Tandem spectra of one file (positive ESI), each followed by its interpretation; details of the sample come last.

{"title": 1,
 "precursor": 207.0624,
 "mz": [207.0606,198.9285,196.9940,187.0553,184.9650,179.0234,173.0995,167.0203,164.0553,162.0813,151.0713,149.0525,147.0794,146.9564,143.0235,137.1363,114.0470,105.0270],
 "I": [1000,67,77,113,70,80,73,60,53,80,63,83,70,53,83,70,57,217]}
Losses from the precursor: HF to 187.0553, HNCO to 164.0553. RT = 1.2 min

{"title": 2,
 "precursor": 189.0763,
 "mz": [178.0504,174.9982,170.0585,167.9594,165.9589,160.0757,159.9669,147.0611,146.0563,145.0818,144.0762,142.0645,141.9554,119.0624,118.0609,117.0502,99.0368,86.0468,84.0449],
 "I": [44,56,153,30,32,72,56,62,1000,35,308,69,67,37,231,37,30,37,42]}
Tentative formulas, best first: C8H13O5+ (35% of fragment height). RT = 1.4 min

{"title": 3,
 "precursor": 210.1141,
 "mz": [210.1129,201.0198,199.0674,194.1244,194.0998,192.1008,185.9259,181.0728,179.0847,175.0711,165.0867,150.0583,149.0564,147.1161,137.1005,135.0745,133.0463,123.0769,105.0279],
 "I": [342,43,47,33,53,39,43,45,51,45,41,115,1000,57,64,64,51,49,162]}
Composition C11H16NO3+; not identified further. This scan alone may not settle the call. Much of the strong signal is not assigned to this ion. RT = 2.0 min

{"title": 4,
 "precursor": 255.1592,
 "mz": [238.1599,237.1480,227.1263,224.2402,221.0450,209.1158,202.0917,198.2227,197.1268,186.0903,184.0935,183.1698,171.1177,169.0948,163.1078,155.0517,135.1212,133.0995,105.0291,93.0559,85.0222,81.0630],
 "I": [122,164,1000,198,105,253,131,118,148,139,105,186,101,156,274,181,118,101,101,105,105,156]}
Ion formula probably C14H23O4+. RT = 3.9 min

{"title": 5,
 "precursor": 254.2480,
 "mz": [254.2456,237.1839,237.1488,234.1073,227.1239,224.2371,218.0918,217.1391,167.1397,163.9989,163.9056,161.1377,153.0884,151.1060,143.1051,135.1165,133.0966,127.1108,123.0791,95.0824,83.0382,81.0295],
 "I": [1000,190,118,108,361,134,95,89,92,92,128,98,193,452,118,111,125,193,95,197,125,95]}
Ion formula probably C16H32NO+. This ion alone may not settle the call. Much of the strong signal is not assigned to this ion. RT = 3.9 min

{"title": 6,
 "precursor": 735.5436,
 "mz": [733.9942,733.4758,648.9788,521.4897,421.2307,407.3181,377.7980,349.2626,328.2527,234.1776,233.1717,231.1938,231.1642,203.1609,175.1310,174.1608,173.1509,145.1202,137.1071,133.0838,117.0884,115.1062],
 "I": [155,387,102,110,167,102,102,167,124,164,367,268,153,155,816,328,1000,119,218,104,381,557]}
By mass alone: 174.1608 C8H20N3O+, 137.1071 C8H13N2+. RT = 7.0 min

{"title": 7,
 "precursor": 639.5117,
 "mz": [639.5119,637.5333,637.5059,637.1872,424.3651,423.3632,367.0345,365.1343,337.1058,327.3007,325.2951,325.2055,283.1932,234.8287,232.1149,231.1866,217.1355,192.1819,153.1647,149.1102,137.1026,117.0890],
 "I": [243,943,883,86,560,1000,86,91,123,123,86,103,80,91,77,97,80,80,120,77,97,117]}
By mass alone: 153.1647 C11H21+. RT = 7.1 min

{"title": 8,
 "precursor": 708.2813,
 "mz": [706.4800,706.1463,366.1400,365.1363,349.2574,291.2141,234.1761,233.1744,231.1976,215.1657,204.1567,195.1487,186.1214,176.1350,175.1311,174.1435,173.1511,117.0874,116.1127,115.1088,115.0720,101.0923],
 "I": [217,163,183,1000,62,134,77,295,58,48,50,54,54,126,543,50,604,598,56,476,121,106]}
Unknown. RT = 7.1 min

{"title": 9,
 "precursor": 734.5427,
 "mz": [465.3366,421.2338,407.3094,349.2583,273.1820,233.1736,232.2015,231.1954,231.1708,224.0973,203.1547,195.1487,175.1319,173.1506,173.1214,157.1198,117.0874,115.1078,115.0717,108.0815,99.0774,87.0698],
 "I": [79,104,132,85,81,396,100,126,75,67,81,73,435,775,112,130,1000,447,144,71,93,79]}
By mass alone: 108.0815 C7H10N+. RT = 7.2 min

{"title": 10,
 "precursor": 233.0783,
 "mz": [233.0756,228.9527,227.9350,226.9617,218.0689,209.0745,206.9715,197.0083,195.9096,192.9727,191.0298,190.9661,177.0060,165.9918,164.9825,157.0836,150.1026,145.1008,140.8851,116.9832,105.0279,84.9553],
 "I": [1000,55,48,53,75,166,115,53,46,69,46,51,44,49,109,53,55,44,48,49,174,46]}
Losses from the precursor: C3H6 to 191.0298. By mass alone: 145.1008 C11H13+. RT = 7.6 min

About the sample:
Organism or sample type: Homo sapiens
Mass spectrometer: maXis
Clinical group: healthy
Material: skin
Project: DrugMetabolism
Accession: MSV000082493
